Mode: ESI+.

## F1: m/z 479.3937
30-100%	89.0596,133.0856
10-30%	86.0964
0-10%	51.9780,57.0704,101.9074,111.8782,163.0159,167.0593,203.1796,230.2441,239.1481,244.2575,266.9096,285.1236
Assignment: Fragments with one fitting formula: 133.0856 C6H13O3+, 89.0596 C4H9O2+, 86.0964 C5H12N+, 57.0704 C4H9+. Possible markers: 133.0856 (polyethylene glycol unit), 89.0596 (polyethylene glycol unit). No confident formula. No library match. Retention time: 7.8 min.

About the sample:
Sample origin: Mus musculus
Instrument: Q Exactive
Preparation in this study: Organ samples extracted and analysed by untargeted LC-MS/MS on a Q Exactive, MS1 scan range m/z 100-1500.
Sample metadata: sex: female; material: heart
Project: ABX 3D Mouse Plates 22-28
Accession: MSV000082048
